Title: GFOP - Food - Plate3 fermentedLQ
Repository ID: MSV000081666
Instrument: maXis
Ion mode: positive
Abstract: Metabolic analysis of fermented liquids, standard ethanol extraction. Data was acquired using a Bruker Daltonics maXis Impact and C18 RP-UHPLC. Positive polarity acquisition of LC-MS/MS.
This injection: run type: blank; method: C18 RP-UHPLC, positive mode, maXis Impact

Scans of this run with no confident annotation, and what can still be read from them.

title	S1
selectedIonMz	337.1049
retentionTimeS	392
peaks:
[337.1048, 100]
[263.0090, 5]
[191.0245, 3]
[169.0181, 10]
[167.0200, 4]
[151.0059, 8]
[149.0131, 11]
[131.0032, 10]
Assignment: Tentative composition C18H18NaO5+. This scan alone may not settle the call.

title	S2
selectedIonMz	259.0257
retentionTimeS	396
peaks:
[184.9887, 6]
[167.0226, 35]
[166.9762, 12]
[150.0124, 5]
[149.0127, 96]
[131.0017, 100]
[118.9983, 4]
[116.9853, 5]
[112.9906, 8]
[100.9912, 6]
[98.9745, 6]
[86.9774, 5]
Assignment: Reads as metal adduct ion. Estimated probability 0.82.

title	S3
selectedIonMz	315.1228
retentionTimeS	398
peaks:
[299.0533, 3]
[225.0448, 11]
[167.0222, 6]
[151.0604, 3]
[150.0623, 10]
[149.0594, 100] [C9H9O2+ from *CCOC(=O)c1ccccc1]
[149.0121, 6]
[131.0018, 5]
[105.0336, 35] [C7H5O+ benzoyl]
Assignment: [M+H]+ of C18H18O5, probably Diethylene glycol dibenzoate, O=C(OCCOCCOC(=O)c1ccccc1)c1ccccc1. Estimated probability 0.83.
Possible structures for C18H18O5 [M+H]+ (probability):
- Diethylene glycol dibenzoate, O=C(OCCOCCOC(=O)c1ccccc1)c1ccccc1: 83%
- none of these: 17%

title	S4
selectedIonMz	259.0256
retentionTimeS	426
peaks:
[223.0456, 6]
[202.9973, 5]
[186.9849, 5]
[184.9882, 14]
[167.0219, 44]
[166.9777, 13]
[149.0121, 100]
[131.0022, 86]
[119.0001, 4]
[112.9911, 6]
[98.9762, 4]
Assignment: Reads as metal adduct ion. Estimated probability 0.82.

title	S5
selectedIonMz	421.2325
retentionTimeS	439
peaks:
[421.2324, 100] [C18H39NaO7P+ precursor]
[419.1833, 84]
[413.9783, 8]
[331.9514, 9]
[322.1508, 8]
[321.1440, 100] [C12H27NaO6P+]
[221.0532, 38]
[180.9892, 10]
[167.0211, 34]
[149.0121, 59]
[146.9821, 42] [C2H5NaO4P+]
[131.0021, 48]
[112.9907, 14]
[98.9762, 9]
Assignment: [M+Na]+ of C18H39O7P, probably Tri(butoxyethyl)phosphate, CCCCOCCOP(=O)(OCCOCCCC)OCCOCCCC. Likely class: Organic phosphoric acids and derivatives. Estimated probability 0.90.
Possible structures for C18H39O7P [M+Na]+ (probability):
- Tri(butoxyethyl)phosphate, CCCCOCCOP(=O)(OCCOCCCC)OCCOCCCC: 90%
- none of these: 10%

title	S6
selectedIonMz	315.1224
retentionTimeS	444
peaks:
[167.0214, 4]
[150.0644, 11]
[149.0601, 100] [C9H9O2+ from *CCOC(=O)c1ccccc1]
[149.0190, 12]
[131.0022, 8]
[115.0378, 5] [C5H7O3+]
[105.0342, 36] [C7H5O+ benzoyl]
Assignment: [M+H]+ of C18H18O5, probably Diethylene glycol dibenzoate, O=C(OCCOCCOC(=O)c1ccccc1)c1ccccc1. Estimated probability 0.83.
Possible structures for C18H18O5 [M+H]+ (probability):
- Diethylene glycol dibenzoate, O=C(OCCOCCOC(=O)c1ccccc1)c1ccccc1: 83%
- none of these: 17%

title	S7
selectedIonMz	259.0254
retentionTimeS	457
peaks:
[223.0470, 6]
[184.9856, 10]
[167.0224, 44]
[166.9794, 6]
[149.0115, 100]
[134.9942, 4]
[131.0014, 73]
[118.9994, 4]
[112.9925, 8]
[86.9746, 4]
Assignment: Reads as metal adduct ion. Estimated probability 0.82.

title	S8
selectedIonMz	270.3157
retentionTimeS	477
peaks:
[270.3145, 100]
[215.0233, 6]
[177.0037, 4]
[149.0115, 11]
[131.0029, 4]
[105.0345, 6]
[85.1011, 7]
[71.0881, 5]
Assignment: The ion is C18H40N+.

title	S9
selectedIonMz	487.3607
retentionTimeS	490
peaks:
[487.3615, 100] [C25H52NaO7+ precursor]
[339.2226, 1]
[149.0951, 7]
[134.1038, 2]
[133.1010, 13] [C10H13+]
Assignment: Likely formula C25H52O7 ([M+Na]+, ion C25H52NaO7+). This ion alone may not settle the call. Estimated probability 0.88.

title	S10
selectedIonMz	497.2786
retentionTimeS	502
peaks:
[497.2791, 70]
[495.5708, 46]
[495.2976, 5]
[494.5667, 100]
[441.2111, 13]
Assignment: The ion is C28H43NaO4P+. This ion alone may not settle the call. Much of the strong signal is not assigned to this ion.

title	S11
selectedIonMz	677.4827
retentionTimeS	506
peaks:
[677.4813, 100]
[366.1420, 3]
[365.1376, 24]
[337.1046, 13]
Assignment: The ion is C34H70NaO11+. This ion alone may not settle the call.

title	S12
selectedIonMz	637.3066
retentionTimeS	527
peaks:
[637.3088, 34] [C33H51O8P2+ precursor]
[583.2615, 6] [C29H45O8P2+]
[582.2495, 32]
[581.2421, 100] [C29H43O8P2+]
[526.1865, 9]
[525.1812, 33] [C25H35O8P2+]
[469.1141, 6]
[394.0899, 5]
[393.0872, 28] [C15H23O8P2+]
[338.0229, 3]
[337.0275, 21]
[239.0464, 5]
[227.0490, 3]
[147.1189, 8]
Assignment: Tentative composition C33H51O8P2+. Estimated probability 0.58.
Possible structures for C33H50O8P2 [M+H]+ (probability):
- CC(C)(C)c1ccc(OP2(=O)OCC3(CO2)COP(=O)(Oc2ccc(C(C)(C)C)cc2C(C)(C)C)OC3)c(C(C)(C)C)c1: 47%
- none of these: 53%

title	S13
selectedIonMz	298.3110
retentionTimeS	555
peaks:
[298.3111, 100] [C19H40NO+ precursor]
[257.2681, 12]
[256.2634, 60] [C16H34NO+]
[238.2537, 2]
[116.1085, 3] [C6H14NO+]
Assignment: Likely formula C19H39NO ([M+H]+, ion C19H40NO+). Estimated probability 0.88.

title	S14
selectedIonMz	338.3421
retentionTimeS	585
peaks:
[338.3436, 76] [C22H44NO+ precursor]
[303.3039, 51] [C22H39+]
[163.1486, 41] [C12H19+]
[149.1320, 54] [C11H17+]
[135.1163, 100] [C10H15+]
[128.1076, 41] [C7H14NO+]
[121.1010, 56] [C9H13+]
[114.0915, 51] [C6H12NO+]
[111.0814, 43] [C7H11O+]
[109.1007, 47] [C8H13+]
[107.0853, 42] [C8H11+]
[97.1015, 75] [C7H13+]
[95.0851, 50] [C7H11+]
[83.0860, 61] [C6H11+]
Assignment: Likely formula C22H43NO ([M+H]+, ion C22H44NO+). Likely class: Fatty Acyls. Estimated probability 0.97.

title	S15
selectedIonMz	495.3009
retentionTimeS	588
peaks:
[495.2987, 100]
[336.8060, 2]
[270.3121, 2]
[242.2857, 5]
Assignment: The ion is C29H45NaO3P+. This ion alone may not settle the call.

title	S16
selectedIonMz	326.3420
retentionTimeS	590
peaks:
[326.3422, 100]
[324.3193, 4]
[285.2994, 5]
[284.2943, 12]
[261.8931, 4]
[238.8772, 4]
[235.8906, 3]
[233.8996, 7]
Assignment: Tentative composition C21H44NO+.

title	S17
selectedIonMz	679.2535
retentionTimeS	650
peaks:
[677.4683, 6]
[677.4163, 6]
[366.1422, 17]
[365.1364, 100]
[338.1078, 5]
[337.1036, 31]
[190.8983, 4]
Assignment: Candidate ion formulas, none certain: C40H39O10+ 0.30. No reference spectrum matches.

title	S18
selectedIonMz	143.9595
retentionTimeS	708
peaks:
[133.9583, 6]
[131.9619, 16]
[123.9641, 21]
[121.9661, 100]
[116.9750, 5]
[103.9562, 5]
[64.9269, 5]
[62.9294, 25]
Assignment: Reads as inorganic or metal-containing ion. Estimated probability 0.80.

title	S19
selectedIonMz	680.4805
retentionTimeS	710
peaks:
[677.3996, 12]
[664.4610, 41]
[663.4559, 60] [C42H64O4P+]
[608.3937, 33]
[607.3936, 86] [C38H56O4P+]
[552.3287, 24] [C33H47NO4P+]
[551.3287, 93] [C34H48O4P+]
[496.2689, 22]
[495.2662, 72] [C30H40O4P+]
[439.2044, 19] [C26H32O4P+]
[366.1429, 22]
[365.1371, 100]
[338.1092, 18]
[337.1053, 54]
Assignment: Tentative composition C42H67NO4P+. Likely class: Organic phosphoric acids and derivatives. This scan alone may not settle the call. Estimated probability 0.86.

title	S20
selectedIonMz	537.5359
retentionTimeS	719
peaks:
[537.5394, 3] [C34H69N2O2+ precursor]
[535.3216, 2]
[534.5915, 1]
[519.5170, 1]
[310.3144, 1]
[300.3089, 4]
[299.3055, 18] [C18H39N2O+]
[284.2892, 2]
[283.2833, 17]
[282.2790, 100] [C18H36NO+]
[281.2953, 15] [C18H37N2+]
[254.2467, 2]
Assignment: Tentatively N-[2-(hexadecanoylamino)ethyl]hexadecanamide, CCCCCCCCCCCCCCCC(=O)NCCNC(=O)CCCCCCCCCCCCCCC or a related isomer (C34H68N2O2, [M+H]+). Likely class: Fatty Acyls. Estimated probability 0.68.
Possible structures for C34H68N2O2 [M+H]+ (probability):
- N-[2-(hexadecanoylamino)ethyl]hexadecanamide, CCCCCCCCCCCCCCCC(=O)NCCNC(=O)CCCCCCCCCCCCCCC: 68%
- none of these: 32%

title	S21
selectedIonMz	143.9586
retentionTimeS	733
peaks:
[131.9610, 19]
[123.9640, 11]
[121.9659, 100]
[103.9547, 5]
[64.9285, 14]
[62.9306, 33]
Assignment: Reads as inorganic or metal-containing ion. Estimated probability 0.80.

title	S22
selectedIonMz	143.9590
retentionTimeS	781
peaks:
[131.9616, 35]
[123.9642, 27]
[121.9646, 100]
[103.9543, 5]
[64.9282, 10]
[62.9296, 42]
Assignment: Reads as inorganic or metal-containing ion. Estimated probability 0.80.

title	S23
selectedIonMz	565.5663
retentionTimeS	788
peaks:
[565.5630, 8] [C36H73N2O2+ precursor]
[365.1094, 7]
[328.3426, 5]
[327.3382, 34] [C20H43N2O+]
[311.3112, 28]
[310.3110, 92] [C20H40NO+]
[309.3282, 12] [C20H41N2+]
[299.3065, 24] [C18H39N2O+]
[283.2826, 18]
[282.2783, 100] [C18H36NO+]
[281.2943, 23] [C18H37N2+]
[226.9507, 20]
[184.8888, 4]
[158.9646, 11]
Assignment: Tentatively N-[2-(hexadecanoylamino)ethyl]octadecanamide, CCCCCCCCCCCCCCCCCC(=O)NCCNC(=O)CCCCCCCCCCCCCCC or a related isomer (C36H72N2O2, [M+H]+). Likely class: Fatty Acyls. Estimated probability 0.58.
Possible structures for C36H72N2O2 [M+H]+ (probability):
- N-[2-(hexadecanoylamino)ethyl]octadecanamide, CCCCCCCCCCCCCCCCCC(=O)NCCNC(=O)CCCCCCCCCCCCCCC: 58%
- none of these: 42%

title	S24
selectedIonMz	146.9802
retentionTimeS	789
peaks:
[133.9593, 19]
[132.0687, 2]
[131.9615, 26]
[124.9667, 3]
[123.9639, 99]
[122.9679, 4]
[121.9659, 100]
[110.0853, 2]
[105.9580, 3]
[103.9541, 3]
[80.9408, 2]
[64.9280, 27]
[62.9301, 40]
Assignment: Reads as inorganic or metal-containing ion. Estimated probability 0.80.

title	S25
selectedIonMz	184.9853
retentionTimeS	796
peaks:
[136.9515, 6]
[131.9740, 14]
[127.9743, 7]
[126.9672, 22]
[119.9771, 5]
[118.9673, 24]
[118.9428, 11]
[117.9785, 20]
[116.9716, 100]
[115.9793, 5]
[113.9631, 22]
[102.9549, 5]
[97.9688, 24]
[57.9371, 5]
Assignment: Reads as inorganic or metal-containing ion. Estimated probability 0.80.

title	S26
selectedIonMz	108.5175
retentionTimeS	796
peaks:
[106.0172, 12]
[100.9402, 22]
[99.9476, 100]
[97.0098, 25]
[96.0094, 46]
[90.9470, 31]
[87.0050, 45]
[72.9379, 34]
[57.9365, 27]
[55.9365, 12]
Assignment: Reads as inorganic or metal-containing ion. This scan alone may not settle the call. Estimated probability 0.77.

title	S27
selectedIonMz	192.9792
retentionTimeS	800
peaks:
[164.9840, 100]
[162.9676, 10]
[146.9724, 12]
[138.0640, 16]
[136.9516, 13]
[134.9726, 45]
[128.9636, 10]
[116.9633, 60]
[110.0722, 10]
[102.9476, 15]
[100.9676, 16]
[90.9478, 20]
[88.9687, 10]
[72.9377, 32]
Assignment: Reads as inorganic or metal-containing ion. Estimated probability 0.80.
